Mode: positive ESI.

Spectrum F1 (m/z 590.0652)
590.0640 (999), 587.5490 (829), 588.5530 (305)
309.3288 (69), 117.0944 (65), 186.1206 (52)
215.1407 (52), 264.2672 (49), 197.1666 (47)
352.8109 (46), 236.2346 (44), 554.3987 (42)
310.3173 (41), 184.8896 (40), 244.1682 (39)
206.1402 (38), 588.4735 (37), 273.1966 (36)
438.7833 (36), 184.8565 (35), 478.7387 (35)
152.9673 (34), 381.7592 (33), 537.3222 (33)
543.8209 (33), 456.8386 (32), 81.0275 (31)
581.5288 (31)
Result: Likely inorganic or metal-containing ion. Estimated probability 0.80. Retention time: 8.8 min.

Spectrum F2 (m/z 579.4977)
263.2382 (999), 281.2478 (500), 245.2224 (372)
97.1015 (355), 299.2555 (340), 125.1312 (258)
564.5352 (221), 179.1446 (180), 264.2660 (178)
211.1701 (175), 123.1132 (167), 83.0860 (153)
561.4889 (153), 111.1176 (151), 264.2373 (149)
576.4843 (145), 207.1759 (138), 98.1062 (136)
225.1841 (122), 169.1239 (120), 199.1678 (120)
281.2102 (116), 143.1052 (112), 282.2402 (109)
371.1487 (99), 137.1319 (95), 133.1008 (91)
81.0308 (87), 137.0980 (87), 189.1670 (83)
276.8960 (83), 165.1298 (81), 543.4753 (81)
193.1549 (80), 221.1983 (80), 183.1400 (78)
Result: The ion is C36H67O5+. Retention time: 8.7 min.

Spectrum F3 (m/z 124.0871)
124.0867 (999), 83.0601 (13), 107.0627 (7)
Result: The ion is C6H10N3+. Likely class: Diazines. A better scan would help confirm this. Estimated probability 0.96. Retention time: 8.9 min.
Peak assignments: 124.0867 precursor; 83.0601 C4H7N2+ (C2H3N lost)

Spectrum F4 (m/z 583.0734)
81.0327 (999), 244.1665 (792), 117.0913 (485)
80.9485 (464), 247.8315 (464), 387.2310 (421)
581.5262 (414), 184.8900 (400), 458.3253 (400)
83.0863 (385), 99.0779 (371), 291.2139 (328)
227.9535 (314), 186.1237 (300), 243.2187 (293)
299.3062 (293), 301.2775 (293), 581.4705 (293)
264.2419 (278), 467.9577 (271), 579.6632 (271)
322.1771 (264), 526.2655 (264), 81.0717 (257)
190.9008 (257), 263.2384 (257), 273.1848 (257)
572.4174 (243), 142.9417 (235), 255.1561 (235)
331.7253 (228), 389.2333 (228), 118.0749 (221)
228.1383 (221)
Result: Likely inorganic or metal-containing ion. A better scan would help confirm this. Estimated probability 0.78. Retention time: 8.8 min.

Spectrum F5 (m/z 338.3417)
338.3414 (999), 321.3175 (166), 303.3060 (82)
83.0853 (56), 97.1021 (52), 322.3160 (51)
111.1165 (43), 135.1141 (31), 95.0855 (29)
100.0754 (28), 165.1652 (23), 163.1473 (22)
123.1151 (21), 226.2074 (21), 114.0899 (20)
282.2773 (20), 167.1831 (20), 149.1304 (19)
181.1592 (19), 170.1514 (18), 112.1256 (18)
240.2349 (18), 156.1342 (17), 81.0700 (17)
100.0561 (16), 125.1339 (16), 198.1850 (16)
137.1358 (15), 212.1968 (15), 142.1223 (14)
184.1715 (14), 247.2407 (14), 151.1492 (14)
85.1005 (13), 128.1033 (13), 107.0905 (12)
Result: The ion is C22H44NO+. A better scan would help confirm this. Retention time: 8.3 min.

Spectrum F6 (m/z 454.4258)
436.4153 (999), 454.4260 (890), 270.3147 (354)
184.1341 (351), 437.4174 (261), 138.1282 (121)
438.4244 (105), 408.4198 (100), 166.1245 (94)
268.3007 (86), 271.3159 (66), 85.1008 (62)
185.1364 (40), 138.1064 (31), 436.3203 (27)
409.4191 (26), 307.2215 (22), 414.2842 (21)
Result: Tentatively 10-(octadecylamino)-10-oxodecanoic acid, CCCCCCCCCCCCCCCCCCNC(=O)CCCCCCCCC(=O)O or a related isomer (C28H55NO3, [M+H]+). Likely class: Fatty Acyls. Estimated probability 0.66. Retention time: 8.2 min.
Chance of each structure for C28H55NO3 [M+H]+: 10-(octadecylamino)-10-oxodecanoic acid, CCCCCCCCCCCCCCCCCCNC(=O)CCCCCCCCC(=O)O 66%; something else 34%
Peak assignments: 454.4260 precursor; 436.4153 C28H54NO2+ (H2O lost); 408.4198 C27H54NO+ (CH2O2 lost); 270.3147 C18H40N+; 268.3007 C18H38N+; 184.1341 C10H18NO2+; 138.1282 C9H16N+; 85.1008 C6H13+

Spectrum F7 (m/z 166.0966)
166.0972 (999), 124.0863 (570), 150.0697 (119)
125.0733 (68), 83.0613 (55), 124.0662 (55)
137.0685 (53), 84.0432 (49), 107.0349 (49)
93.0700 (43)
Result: C8H12N3O+; most likely C8H11N3O as [M+H]+. No structure assigned. A better scan would help confirm this. Estimated probability 0.75. Retention time: 8.5 min.
Chance of each structure for C8H11N3O [M+H]+: CC(=O)Nc1cnc(C)nc1C (in silico) 5%; N-(2,5-dimethylpyrimidin-4-yl)acetamide, CC(=O)Nc1nc(C)ncc1C (in silico) 5%; N-(4,6-dimethylpyrimidin-2-yl)acetamide, CC(=O)Nc1nc(C)cc(C)n1 4%; 1-(4,6-dimethyl-1,3,5-triazin-2-yl)propan-2-one, CC(=O)Cc1nc(C)nc(C)n1 4%; something else 82%
Peak assignments: 166.0972 precursor; 124.0863 C6H10N3+ (C2H2O lost); 93.0700 C7H9+ (CH3N3O lost); 83.0613 C4H7N2+ (C4H5NO lost)

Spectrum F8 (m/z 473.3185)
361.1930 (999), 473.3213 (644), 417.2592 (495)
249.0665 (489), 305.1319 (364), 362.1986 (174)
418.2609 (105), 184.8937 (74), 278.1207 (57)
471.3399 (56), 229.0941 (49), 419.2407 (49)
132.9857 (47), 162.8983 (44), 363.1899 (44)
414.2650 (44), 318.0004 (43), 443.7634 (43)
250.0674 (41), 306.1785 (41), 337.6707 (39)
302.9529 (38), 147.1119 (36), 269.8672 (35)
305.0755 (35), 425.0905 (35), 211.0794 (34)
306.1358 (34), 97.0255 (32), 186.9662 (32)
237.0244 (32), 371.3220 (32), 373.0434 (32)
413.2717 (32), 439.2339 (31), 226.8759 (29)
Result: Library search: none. Formula candidates: C28H45N2O2S+ 0.08. Retention time: 8.2 min.

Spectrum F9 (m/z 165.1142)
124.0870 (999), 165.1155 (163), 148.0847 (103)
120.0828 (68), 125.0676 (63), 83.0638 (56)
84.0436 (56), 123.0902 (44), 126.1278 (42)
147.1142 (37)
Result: The ion is C8H13N4+. A better scan would help confirm this. Estimated probability 0.91. Retention time: 8.7 min.
Peak assignments: 124.0870 C6H10N3+ (C2H3N lost)

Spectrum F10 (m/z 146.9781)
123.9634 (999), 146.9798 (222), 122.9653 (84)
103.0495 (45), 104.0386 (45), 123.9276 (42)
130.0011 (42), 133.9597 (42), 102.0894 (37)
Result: Likely inorganic or metal-containing ion. Estimated probability 0.80. Retention time: 8.7 min.

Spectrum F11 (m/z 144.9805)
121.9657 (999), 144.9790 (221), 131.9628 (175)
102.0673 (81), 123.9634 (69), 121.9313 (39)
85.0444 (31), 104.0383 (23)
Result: Likely inorganic or metal-containing ion. Estimated probability 0.80. Retention time: 8.4 min.

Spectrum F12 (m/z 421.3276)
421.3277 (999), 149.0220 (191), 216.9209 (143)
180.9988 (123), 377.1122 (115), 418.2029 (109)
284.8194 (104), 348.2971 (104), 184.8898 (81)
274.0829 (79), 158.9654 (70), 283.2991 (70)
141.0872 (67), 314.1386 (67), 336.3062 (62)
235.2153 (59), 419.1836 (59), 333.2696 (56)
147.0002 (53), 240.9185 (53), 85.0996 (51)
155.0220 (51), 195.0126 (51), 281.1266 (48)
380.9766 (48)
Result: Ion formula probably C24H46NaO4+. Another ion of the same compound would help confirm this. Retention time: 8.6 min.

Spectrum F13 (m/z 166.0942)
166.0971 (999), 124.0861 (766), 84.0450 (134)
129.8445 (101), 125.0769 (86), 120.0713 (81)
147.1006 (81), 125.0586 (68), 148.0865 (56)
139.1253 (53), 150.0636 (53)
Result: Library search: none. No confident formula. Low-mass fragments fit 124.0861 C6H10N3+, 84.0450 C4H6NO+. Often a marker: 84.0450 (glutamate or glutamine fragment); isomers are possible. Retention time: 8.6 min.

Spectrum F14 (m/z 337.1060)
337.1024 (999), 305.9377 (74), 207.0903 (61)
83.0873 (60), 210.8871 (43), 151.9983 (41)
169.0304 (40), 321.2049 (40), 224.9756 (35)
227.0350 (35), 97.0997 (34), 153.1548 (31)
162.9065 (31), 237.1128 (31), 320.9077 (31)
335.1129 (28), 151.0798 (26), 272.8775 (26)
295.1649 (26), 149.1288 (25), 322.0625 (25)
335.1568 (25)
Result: Ion formula probably C18H18NaO5+. A better scan would help confirm this. Retention time: 8.6 min.

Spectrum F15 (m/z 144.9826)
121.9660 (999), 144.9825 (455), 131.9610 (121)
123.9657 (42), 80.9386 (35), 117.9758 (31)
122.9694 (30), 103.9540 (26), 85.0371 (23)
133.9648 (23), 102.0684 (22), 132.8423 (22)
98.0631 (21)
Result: Likely inorganic or metal-containing ion. Estimated probability 0.80. Retention time: 8.4 min.

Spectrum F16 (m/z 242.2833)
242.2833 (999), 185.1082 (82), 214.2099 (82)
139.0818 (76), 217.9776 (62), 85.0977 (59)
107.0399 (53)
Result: The ion is C16H36N+. A better scan would help confirm this. Retention time: 8.2 min.

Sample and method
Sample origin: Homo sapiens
Acquired on: impact
Method: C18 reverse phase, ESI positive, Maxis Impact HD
Clinical group: healthy
Extract: ethanol-water (9:1)
Material: feces
Time: day 24
Dataset: Malawi Legume Study
